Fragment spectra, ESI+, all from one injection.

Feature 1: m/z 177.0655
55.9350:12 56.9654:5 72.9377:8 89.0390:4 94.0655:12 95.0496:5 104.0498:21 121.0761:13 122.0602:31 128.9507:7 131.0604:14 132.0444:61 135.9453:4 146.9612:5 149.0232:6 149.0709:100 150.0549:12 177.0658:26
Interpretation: [M+H]+ of C9H8N2O2; a weak lead is N-(5-hydroxy-1H-indol-3-yl)formamide, O=CNc1c[nH]c2ccc(O)cc12 or something close to it. Estimated probability 0.51. RT = 6.0 min.
Ranked candidates for C9H8N2O2 [M+H]+: 0.28 N-(5-hydroxy-1H-indol-3-yl)formamide, O=CNc1c[nH]c2ccc(O)cc12 | 0.72 something else
Peaks: 177.0658: C9H9N2O2+ precursor | 150.0549: C8H8NO2+ (loss of HCN) | 149.0709: C8H9N2O+ (loss of CO) | 132.0444: C8H6NO+ (loss of CH3NO) | 131.0604: C8H7N2+ (loss of CH2O2) | 122.0602: C7H8NO+ (loss of C2HNO) | 121.0761: C7H9N2+ (loss of C2O2) | 104.0498: C7H6N+ (loss of C2H3NO2) | 95.0496: C6H7O+ (loss of C3H2N2O) | 94.0655: C6H8N+ (loss of C3HNO2) | 89.0390: C7H5+ (loss of C2H4N2O2)

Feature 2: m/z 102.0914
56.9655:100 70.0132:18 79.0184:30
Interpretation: Ion formula probably C5H12NO+. This spectrum alone may not be enough to confirm it. Some main peaks are unassigned, so the spectrum may be mixed. RT = 6.0 min

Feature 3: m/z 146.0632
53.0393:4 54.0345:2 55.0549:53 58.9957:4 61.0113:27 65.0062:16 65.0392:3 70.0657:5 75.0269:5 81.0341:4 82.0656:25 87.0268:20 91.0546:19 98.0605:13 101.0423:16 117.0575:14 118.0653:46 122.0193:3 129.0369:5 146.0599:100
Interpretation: Losses from the precursor: CH3NO to 101.0423, CH4S to 98.0605. Fragments with one fitting formula: 98.0605 C5H8NO+, 82.0656 C5H8N+, 70.0657 C4H8N+, 55.0549 C4H7+, 53.0393 C4H5+. RT = 5.9 min

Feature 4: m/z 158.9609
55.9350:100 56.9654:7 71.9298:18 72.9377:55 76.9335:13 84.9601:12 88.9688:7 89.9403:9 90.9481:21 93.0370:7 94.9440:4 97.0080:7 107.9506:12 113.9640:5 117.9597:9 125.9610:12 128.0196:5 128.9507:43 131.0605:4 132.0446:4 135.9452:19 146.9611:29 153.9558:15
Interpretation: Reads as inorganic or metal-containing ion. Estimated probability 0.80. RT = 6.0 min

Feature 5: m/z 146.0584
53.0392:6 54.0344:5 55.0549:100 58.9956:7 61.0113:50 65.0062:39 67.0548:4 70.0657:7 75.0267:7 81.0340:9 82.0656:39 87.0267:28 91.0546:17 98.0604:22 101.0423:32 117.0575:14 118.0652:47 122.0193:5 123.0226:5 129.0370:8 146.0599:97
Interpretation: Losses from the precursor: CO to 118.0652. Fragments with one fitting formula: 118.0652 C8H8N+, 98.0604 C5H8NO+, 91.0546 C7H7+, 82.0656 C5H8N+, 81.0340 C5H5O+, 70.0657 C4H8N+, 55.0549 C4H7+, 53.0392 C4H5+. RT = 6.0 min

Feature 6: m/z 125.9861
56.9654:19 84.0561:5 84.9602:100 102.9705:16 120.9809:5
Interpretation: Probably not a sample metabolite as such: calcium adduct ion, CaC3H4NO2+. Estimated probability 0.65. RT = 6.0 min

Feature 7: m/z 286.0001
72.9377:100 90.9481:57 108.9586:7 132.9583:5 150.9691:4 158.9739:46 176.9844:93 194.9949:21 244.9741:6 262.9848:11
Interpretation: Reads as inorganic or metal-containing ion. Estimated probability 0.80. RT = 5.9 min

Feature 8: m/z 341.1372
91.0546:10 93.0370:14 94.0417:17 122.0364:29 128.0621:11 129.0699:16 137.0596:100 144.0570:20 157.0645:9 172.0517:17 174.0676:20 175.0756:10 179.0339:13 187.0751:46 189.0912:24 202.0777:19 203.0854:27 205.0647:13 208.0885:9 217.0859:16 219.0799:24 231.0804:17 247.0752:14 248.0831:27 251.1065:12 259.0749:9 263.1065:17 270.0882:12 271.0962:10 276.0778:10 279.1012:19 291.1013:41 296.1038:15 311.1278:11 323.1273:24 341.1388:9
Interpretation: [M+H-H2O]+ of C20H22O6; a weak lead is pinoresinol, COc1cc(C2OCC3C(c4ccc(O)c(OC)c4)OCC23)ccc1O or something close to it. Estimated probability 0.65. RT = 6.0 min.
Ranked candidates for C20H22O6 [M+H-H2O]+: 0.48 pinoresinol, COc1cc(C2OCC3C(c4ccc(O)c(OC)c4)OCC23)ccc1O | 0.08 COc1cc(C2c3cc(O)c(OC)cc3CC3C(O)OCC23)ccc1O | 0.07 COc1cc(C2c3cc(O)c(OC)cc3C(O)C3COCC23)ccc1O | 0.37 something else
Peaks: 341.1388: C20H21O5+ precursor | 311.1278: C19H19O4+ (loss of CH2O) | 291.1013: C19H15O3+ (loss of CH6O2) | 276.0778: C18H12O3+• | 271.0962: C16H15O4+ (loss of C4H6O) | 263.1065: C18H15O2+ (loss of C2H6O3) | 251.1065: C17H15O2+ (loss of C3H6O3) | 248.0831: C17H12O2+• | 247.0752: C17H11O2+ (loss of C3H10O3) | 231.0804: C17H11O+ | 217.0859: C13H13O3+ | 205.0647: C15H9O+ | 203.0854: C16H11+ | 202.0777: C16H10+• | 189.0912: C12H13O2+ | 187.0751: C12H11O2+ | 179.0339: C9H7O4+ | 175.0756: C11H11O2+ | 174.0676: C11H10O2+• | 172.0517: C11H8O2+• | 157.0645: C11H9O+ | 144.0570: C10H8O+• | 137.0596: C8H9O2+ | 129.0699: C10H9+ | 128.0621: C10H8+• | 122.0364: C7H6O2+• | 94.0417: C6H6O+• | 91.0546: C7H7+

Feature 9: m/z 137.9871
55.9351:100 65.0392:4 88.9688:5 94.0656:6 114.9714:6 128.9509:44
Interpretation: Reads as inorganic or metal-containing ion. Estimated probability 0.80. RT = 5.9 min

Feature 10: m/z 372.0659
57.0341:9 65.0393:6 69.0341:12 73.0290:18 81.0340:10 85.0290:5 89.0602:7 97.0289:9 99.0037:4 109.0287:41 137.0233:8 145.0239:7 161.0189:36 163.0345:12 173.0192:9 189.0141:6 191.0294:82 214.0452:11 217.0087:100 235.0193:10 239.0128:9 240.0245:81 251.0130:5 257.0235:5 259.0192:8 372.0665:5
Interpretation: Losses from the precursor: C5H8O4 to 240.0245. Formula candidates: C15H19NO6PS+ 0.79. Top candidate: [M+H]+ of C15H18NO6PS. Assuming C15H19NO6PS+: main product ions: 259.0192 C10H12O4PS+, 235.0193 C8H12O4PS+, 217.0087 C8H10O3PS+, 137.0233 C7H5O3+, 109.0287 C6H5O2+, 97.0289 C5H5O2+, 89.0602 C4H9O2+, 85.0290 C4H5O2+, 81.0340 C5H5O+, 73.0290 C3H5O2+, 69.0341 C4H5O+, 65.0393 C5H5+, 57.0341 C3H5O+. RT = 6.1 min

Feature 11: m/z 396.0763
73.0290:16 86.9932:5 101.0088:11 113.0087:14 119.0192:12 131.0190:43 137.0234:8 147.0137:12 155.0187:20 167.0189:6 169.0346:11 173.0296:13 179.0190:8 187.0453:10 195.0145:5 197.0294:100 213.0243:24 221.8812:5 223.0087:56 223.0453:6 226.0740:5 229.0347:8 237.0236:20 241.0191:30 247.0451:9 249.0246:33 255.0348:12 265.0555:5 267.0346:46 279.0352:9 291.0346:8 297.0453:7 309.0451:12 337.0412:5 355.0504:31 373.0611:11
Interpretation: Losses from the precursor: C5H7NO3 to 267.0346. Fragments with one fitting formula: 73.0290 C3H5O2+. RT = 6.1 min

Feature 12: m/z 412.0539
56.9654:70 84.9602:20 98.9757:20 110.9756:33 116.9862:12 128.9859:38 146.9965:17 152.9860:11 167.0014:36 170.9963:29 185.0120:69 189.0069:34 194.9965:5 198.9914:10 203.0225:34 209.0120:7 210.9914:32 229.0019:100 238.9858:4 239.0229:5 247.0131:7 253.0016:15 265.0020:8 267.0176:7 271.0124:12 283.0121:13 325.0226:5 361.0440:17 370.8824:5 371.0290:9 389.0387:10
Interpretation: Probably not a sample metabolite as such: calcium adduct ion, CaC15H18NO10+. Estimated probability 0.75. RT = 6.0 min

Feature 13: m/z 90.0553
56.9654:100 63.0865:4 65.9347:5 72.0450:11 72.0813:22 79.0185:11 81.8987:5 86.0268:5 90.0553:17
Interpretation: Likely formula C3H7NO2 ([M+H]+, ion C3H8NO2+). Some main peaks are unassigned, so the spectrum may be mixed. RT = 5.9 min

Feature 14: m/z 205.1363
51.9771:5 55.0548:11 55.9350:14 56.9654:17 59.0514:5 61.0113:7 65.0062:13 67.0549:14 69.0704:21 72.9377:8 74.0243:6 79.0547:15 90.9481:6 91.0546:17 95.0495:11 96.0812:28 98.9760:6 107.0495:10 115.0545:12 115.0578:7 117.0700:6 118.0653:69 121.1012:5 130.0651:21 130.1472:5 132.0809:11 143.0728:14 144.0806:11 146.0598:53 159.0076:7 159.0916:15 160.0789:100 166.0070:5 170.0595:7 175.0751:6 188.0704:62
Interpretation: Ion formula probably C9H21N2OS+. This spectrum alone may not be enough to confirm it. Some main peaks are unassigned, so the spectrum may be mixed. RT = 6.0 min

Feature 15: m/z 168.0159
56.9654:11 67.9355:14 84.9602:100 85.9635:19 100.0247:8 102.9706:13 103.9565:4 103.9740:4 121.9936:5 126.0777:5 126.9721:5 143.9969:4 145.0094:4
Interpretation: Reads as inorganic or metal-containing ion. Estimated probability 0.80. RT = 5.9 min

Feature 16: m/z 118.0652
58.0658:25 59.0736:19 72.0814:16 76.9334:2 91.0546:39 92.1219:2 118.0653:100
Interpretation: Composition C8H8N+; not identified further. This scan alone may not settle the call. RT = 5.9 min

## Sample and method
Organism or sample type: Arabidopsis thaliana
MS platform: Q Exactive
Sample: extract: methanol-water (1:1); genotype: sulfotransferase 2a mutant; treatment: wounding; material: leaves; time: 3 h after wounding; method: C18 reverse phase, positive ESI, Q Exactive; setting: far-red enriched light
Title: Athaliana WT mutant 0-6h positive mode
